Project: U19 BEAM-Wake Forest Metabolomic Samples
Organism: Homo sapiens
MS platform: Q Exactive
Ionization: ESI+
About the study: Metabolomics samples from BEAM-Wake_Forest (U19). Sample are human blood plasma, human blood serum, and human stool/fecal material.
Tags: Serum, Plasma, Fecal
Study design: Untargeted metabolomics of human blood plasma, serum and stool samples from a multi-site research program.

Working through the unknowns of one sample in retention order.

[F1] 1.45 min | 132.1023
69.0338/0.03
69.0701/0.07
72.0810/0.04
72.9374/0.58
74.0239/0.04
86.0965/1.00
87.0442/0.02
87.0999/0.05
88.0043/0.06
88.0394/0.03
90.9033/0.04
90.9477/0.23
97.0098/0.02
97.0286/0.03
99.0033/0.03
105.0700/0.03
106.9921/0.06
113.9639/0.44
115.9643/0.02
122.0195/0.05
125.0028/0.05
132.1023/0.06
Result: Ion C6H14NO2+, likely [M+H]+ of C6H13NO2; structure open. Much of the strong signal is not assigned to this ion.

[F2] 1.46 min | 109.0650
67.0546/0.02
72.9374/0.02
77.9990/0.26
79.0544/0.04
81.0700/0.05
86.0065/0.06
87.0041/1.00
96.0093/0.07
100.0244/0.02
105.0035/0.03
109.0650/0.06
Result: Ion formula probably C7H9O+. This ion alone may not settle the call. Much of the strong signal is not assigned to this ion.

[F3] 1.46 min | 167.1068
79.0544/0.23 = C6H7+ loss of C4H8O2
81.0700/0.30 = C6H9+ loss of C4H6O2
84.9598/0.66
85.0649/0.56 = C5H9O+ loss of C5H6O
89.0598/0.09
91.0542/0.13 = C7H7+ loss of C3H8O2
93.0699/0.17 = C7H9+ loss of C3H6O2
95.0856/0.20 = C7H11+ loss of C3H4O2
97.0649/0.07 = C6H9O+ loss of C4H6O
97.1013/0.16 = C7H13+ loss of C3H2O2
102.9704/0.09
105.0701/0.08 = C8H9+ loss of C2H6O2
107.0856/0.69 = C8H11+ loss of C2H4O2
109.0650/1.00 = C7H9O+ loss of C3H6O
110.0683/0.08
121.1014/0.34 = C9H13+ loss of CH2O2
123.0806/0.34 = C8H11O+ loss of C2H4O
125.0964/0.32 = C8H13O+ loss of C2H2O
131.0858/0.28 = C10H11+ loss of 2 H2O
141.0549/0.08
149.0963/0.26 = C10H13O+ loss of H2O
167.1068/0.41 = C10H15O2+ precursor
Result: Ion C10H15O2+, likely [M+H]+ of C10H14O2; structure open. Estimated probability 0.82.

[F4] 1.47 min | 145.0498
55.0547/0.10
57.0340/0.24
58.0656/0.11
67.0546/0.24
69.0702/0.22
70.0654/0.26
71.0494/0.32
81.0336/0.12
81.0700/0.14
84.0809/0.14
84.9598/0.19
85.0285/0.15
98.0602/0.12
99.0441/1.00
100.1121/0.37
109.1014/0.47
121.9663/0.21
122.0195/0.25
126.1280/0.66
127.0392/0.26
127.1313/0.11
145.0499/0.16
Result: Neutral losses: H2O to 127.0392, CH2O2 to 99.0441, C2H4O2 to 85.0285, C2H2O3 to 71.0494. Fragments with one fitting formula: 127.0392 C6H7O3+, 99.0441 C5H7O2+, 85.0285 C4H5O2+, 81.0336 C5H5O+, 71.0494 C4H7O+, 69.0702 C5H9+, 67.0546 C5H7+, 57.0340 C3H5O+, 55.0547 C4H7+.

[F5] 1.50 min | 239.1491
57.0704/0.12 = C4H9+
59.0496/0.15 = C3H7O+
73.0287/0.17 = C3H5O2+
87.0441/0.09 = C4H7O2+
89.0598/1.00 = C4H9O2+
90.0631/0.07
95.0492/0.09 = C6H7O+
99.0442/0.14 = C5H7O2+
105.0336/0.20 = C7H5O+
123.0807/0.11 = C8H11O+
133.0861/0.33 = C6H13O3+
134.0966/0.07
163.0753/0.18
170.9141/0.13
188.9252/0.11
193.9303/0.17
195.1233/0.13 = C8H19O5+ loss of C2H4O
205.1231/0.09
211.9407/0.11
215.9115/0.09
222.1126/0.09
223.1441/0.08
Result: Ion formula probably C10H23O6+. Estimated probability 0.71.
Candidates for C10H22O6 [M+H]+, with the chance of each: pentaethylene glycol, OCCOCCOCCOCCOCCO, p=0.43; none of these, p=0.57

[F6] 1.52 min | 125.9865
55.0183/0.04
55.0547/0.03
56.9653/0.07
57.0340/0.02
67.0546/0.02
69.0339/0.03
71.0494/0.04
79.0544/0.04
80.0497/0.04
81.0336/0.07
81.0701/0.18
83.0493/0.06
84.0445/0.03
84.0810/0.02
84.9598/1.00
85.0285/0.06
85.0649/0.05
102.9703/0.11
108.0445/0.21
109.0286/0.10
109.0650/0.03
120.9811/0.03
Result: Probably not a sample metabolite as such: calcium adduct ion, CaC3H4NO2+. Estimated probability 0.65.

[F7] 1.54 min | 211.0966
87.0442/0.12 = C4H7O2+
89.0597/0.18 = C4H9O2+
93.0700/0.11 = C7H9+
105.0336/0.62 = C7H5O+
107.0858/0.12 = C8H11+
109.0652/0.12 = C7H9O+
113.9639/0.23
123.0809/0.13 = C8H11O+ loss of C3H4O3
125.0602/0.13 = C7H9O2+ loss of C4H6O2
131.0861/0.11 = C10H11+ loss of CH4O4
149.0599/1.00 = C9H9O2+ loss of C2H6O2
151.0758/0.13 = C9H11O2+ loss of C2H4O2
153.0912/0.21 = C9H13O2+ loss of C2H2O2
165.1025/0.12
170.9148/0.16
187.9174/0.14
188.9250/0.15
193.0868/0.12 = C11H13O3+ loss of H2O
193.0976/0.17
193.9306/0.56
195.1023/0.14
195.1236/0.11
Result: Ion C11H15O4+, likely [M+H]+ of C11H14O4; structure open. Estimated probability 0.83.
Candidates for C11H14O4 [M+H]+, with the chance of each: 2-(2-Hydroxyethoxy)ethyl benzoate, O=C(OCCOCCO)c1ccccc1, p=0.31; COc1cc(=O)oc(C)c1C=CC(C)O, p=0.03; none of these, p=0.66

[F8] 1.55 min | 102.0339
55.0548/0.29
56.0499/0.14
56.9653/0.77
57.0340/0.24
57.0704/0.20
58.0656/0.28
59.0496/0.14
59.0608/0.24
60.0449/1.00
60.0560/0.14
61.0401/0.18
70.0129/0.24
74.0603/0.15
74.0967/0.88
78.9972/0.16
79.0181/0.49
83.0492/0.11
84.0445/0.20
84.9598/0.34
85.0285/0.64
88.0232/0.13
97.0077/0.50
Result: No confident match or formula.

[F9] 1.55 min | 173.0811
71.0494/0.08 = C4H7O+
79.0544/0.06 = C6H7+ loss of C2H6O4
81.0701/0.46 = C6H9+ loss of C2H4O4
83.0493/0.12 = C5H7O+ loss of C3H6O3
85.0649/0.09 = C5H9O+ loss of C3H4O3
93.0699/0.10 = C7H9+ loss of CH4O4
95.0492/0.08 = C6H7O+ loss of C2H6O3
95.0855/0.17 = C7H11+ loss of CH2O4
97.0649/0.43 = C6H9O+ loss of C2H4O3
99.0441/0.20 = C5H7O2+ loss of C3H6O2
109.0650/0.76 = C7H9O+ loss of CH2O2 + H2O
111.0442/0.26 = C6H7O2+ loss of C2H6O2
127.0756/0.47 = C7H11O2+ loss of CH2O2
137.0601/1.00 = C8H9O2+ loss of 2 H2O
137.0965/0.11
138.0633/0.09
139.0757/0.10
155.0704/0.19 = C8H11O3+ loss of H2O
155.1068/0.47
156.1022/0.20
157.0859/0.07
173.0809/0.09 = C8H13O4+ precursor
Result: Ion C8H13O4+, likely [M+H]+ of C8H12O4; structure open. Estimated probability 0.79.

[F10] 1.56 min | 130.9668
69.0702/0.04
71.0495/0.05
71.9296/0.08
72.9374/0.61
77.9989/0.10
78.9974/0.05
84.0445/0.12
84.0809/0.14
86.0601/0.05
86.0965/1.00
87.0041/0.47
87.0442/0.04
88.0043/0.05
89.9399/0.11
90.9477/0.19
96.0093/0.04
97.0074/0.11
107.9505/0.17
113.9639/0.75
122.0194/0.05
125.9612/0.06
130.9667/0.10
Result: Probably not a sample metabolite as such: iron adduct ion, FeC2H5NO2+. This scan alone may not settle the call. Estimated probability 0.95.

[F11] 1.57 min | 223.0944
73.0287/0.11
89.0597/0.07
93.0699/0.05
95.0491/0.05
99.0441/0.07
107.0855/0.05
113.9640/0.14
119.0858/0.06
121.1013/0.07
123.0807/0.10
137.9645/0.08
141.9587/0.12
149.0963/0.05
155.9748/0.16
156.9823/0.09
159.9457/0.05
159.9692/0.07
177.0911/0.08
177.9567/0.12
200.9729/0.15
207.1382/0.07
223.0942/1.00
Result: Ion formula probably C10H16NaO4+.

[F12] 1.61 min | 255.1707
72.0811/0.05 = C4H10N+
83.0493/0.03 = C5H7O+
87.0441/0.12 = C4H7O2+
89.0597/0.30
95.0493/0.03 = C6H7O+
123.0810/0.03 = C8H11O+
125.0601/0.03 = C7H9O2+
133.0862/0.19
151.0392/0.07
151.0967/0.04
153.0916/0.04 = C9H13O2+
163.0755/0.06 = C10H11O2+ loss of C3H12N2O
167.0856/0.41
168.0885/0.03
176.9333/0.04
191.0706/0.03
221.0814/0.04
237.1597/0.17 = C13H21N2O2+ loss of H2O
238.1065/0.03
238.1639/0.04
239.1489/0.21
255.1702/1.00 = C13H23N2O3+ precursor
Result: Ion formula probably C13H23N2O3+. This scan alone may not settle the call. Estimated probability 0.80.

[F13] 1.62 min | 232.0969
72.0811/0.06
95.0856/0.07 = C7H11+
99.0442/0.09 = C5H7O2+
102.0550/0.09 = C4H8NO2+
111.0805/0.09 = C7H11O+
111.9685/0.07
137.0601/0.08 = C8H9O2+ loss of C5H5NO
139.0757/0.05 = C8H11O2+ loss of C5H3NO
151.0755/0.06 = C9H11O2+ loss of C4H3NO
153.0913/0.06
155.0703/0.05 = C8H11O3+ loss of C5H3N
158.1176/0.09
169.0861/0.14
179.1067/0.05
181.0862/0.06
188.0709/0.05 = C11H10NO2+ loss of C2H4O
191.9350/0.04
197.0811/0.12
197.1178/0.04
199.0968/0.05
215.0913/0.05
232.0968/1.00 = C13H14NO3+ precursor
Result: Ion formula probably C13H14NO3+. This scan alone may not settle the call. Estimated probability 0.77.

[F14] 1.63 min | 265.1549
61.9724/0.02
70.0655/0.02
72.0811/0.04 = C4H10N+
95.0857/0.03
99.0440/0.04
100.9772/0.02
109.0650/0.03
118.0867/0.04
120.0810/1.00 = C8H10N+
121.0844/0.09
122.0714/0.05
128.0707/0.03
137.0965/0.03
167.1072/0.02
220.1332/0.04 = C13H18NO2+ loss of CH3NO
248.1279/0.05 = C14H18NO3+ loss of NH3
265.1549/0.12 = C14H21N2O3+ precursor
Result: Likely Phenylalanylvaline, CC(C)C(NC(=O)C(N)Cc1ccccc1)C(=O)O or a close isomer (C14H20N2O3, [M+H]+). Class: Carboxylic acids and derivatives. Estimated probability 0.86.
Candidates for C14H20N2O3 [M+H]+, with the chance of each: Phenylalanylvaline, CC(C)C(NC(=O)C(N)Cc1ccccc1)C(=O)O, p=0.86; none of these, p=0.14

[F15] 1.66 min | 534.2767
57.0339/0.06 = C3H5O+
59.0495/0.08 = C3H7O+
81.0337/0.05 = C5H5O+
85.0285/0.28 = C4H5O2+
87.0442/0.27 = C4H7O2+
97.0286/0.05 = C5H5O2+
99.0442/0.07 = C5H7O2+
101.0598/0.14 = C5H9O2+
113.0597/0.23 = C6H9O2+
127.0389/0.05 = C6H7O3+
139.0757/0.05 = C8H11O2+
143.0705/1.00 = C7H11O3+
144.0738/0.11
151.0754/0.09 = C9H11O2+
155.0703/0.04 = C8H11O3+
161.0807/0.05 = C7H13O4+
167.0706/0.15 = C9H11O3+
185.0815/0.20 = C9H13O4+
186.0849/0.05
235.0465/0.05
239.8520/0.05
271.9536/0.04
Result: Ion formula probably C21H44NO14+. Estimated probability 0.66.

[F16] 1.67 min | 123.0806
55.9349/0.08
67.0546/0.23 = C5H7+ loss of C3H4O
69.0338/0.16 = C4H5O+ loss of C4H6
70.0129/0.22
79.0180/0.35 = C5H3O+ loss of C3H8
79.0545/0.26 = C6H7+ loss of C2H4O
80.0497/0.19
81.0700/0.45 = C6H9+ loss of C2H2O
82.0653/0.12
88.0232/0.09
93.0700/0.08 = C7H9+ loss of CH2O
94.0651/0.12
95.0490/0.19 = C6H7O+ loss of C2H4
95.0856/0.48 = C7H11+ loss of CO
96.0444/0.27
97.0648/0.25 = C6H9O+ loss of C2H2
100.0244/0.16
105.0700/0.08 = C8H9+ loss of H2O
107.0605/0.08
107.0731/0.15
112.0393/0.09
123.0806/1.00 = C8H11O+ precursor
Result: Ion C8H11O+, likely [M+H]+ of C8H10O; structure open. Estimated probability 0.82.

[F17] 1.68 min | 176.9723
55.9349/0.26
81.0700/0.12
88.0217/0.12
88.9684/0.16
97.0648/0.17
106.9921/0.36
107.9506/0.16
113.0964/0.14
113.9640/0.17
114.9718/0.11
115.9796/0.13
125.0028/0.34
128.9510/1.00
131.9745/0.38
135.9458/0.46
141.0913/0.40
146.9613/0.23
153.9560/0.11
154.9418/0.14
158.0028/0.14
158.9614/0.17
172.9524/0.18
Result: Likely inorganic or metal-containing ion. Estimated probability 0.80.

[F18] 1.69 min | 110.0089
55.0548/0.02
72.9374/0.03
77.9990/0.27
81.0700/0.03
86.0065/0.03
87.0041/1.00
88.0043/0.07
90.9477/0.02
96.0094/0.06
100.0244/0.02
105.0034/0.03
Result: Probably not a sample metabolite as such: magnesium adduct ion, MgC3H4NO2+. Estimated probability 0.94.

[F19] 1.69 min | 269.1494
70.0656/0.06 = C4H8N+
73.9974/0.05
82.0318/0.05
87.0442/0.09 = C4H7O2+
89.0599/0.06 = C4H9O2+
95.0493/0.05 = C6H7O+
99.0439/0.08 = C5H7O2+
103.0393/0.07 = C4H7O3+
110.0042/0.05
113.9639/0.51
126.0553/0.06 = C6H8NO2+
131.9744/0.06
134.8937/0.05
155.8570/0.05
181.7866/0.05
233.1280/0.06 = C13H17N2O2+ loss of 2 H2O
235.0602/0.08
248.9279/0.05
251.1388/0.53 = C13H19N2O3+ loss of H2O
253.1548/0.07
255.8640/0.06
269.1494/1.00 = C13H21N2O4+ precursor
Result: Ion formula probably C13H21N2O4+. Estimated probability 0.61.

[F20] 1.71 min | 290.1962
72.0810/0.07 = C4H10N+
84.0446/0.11 = C4H6NO+
86.0238/0.14 = C3H4NO2+
88.0758/0.10 = C4H10NO+
90.0915/0.13 = C4H12NO+
91.8887/0.08
95.0491/0.09 = C6H7O+
125.0598/0.07 = C7H9O2+
130.0502/1.00 = C5H8NO3+
131.0531/0.19
132.0295/0.17 = C4H6NO4+
137.0603/0.09 = C8H9O2+
170.9143/0.11
176.0556/0.53 = C6H10NO5+
188.9248/0.14
191.1073/0.09 = C12H15O2+ loss of C2H13NO3
209.1176/0.10 = C12H17O3+ loss of C2H11NO2
237.1125/0.11
239.1276/0.07
250.8813/0.11
255.1228/0.10
268.8913/0.24
Result: Tentatively the lipid CAR 7:0;O (C14H27NO5, [M+H]+). This scan alone may not settle the call. Estimated probability 0.59.

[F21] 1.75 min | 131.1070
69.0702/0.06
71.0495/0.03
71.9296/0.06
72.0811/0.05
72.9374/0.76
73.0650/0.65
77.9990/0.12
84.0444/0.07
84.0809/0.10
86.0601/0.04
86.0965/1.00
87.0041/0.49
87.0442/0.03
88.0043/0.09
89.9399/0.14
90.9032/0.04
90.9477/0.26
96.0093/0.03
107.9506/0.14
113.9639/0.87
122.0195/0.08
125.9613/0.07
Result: Fragments with one fitting formula: 86.0965 C5H12N+, 84.0809 C5H10N+, 73.0650 C4H9O+, 69.0702 C5H9+. Possible markers: 86.0965 (leucine or isoleucine immonium).

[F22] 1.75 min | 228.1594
85.0650/0.22 = C5H9O+
93.0699/0.15 = C7H9+
95.0855/0.17 = C7H11+
97.0650/0.11 = C6H9O+
99.0442/0.12 = C5H7O2+
105.0701/0.17 = C8H9+
109.0649/0.16 = C7H9O+
113.9639/0.42
116.0707/0.13
121.1015/0.14 = C9H13+
123.0808/0.24 = C8H11O+
125.0601/0.21 = C7H9O2+
128.0708/0.21
137.0599/0.20
137.0964/0.13 = C9H13O+ loss of C3H9NO2
147.0809/0.12 = C10H11O+ loss of C2H11NO2
149.0963/0.12 = C10H13O+ loss of C2H9NO2
165.0913/0.47 = C10H13O2+ loss of C2H9NO
167.0704/1.00
167.1066/0.30 = C10H15O2+ loss of C2H7NO
183.1019/0.77 = C10H15O3+ loss of C2H7N
193.0865/0.19
Result: Composition C12H22NO3+; not identified further. Estimated probability 0.93.
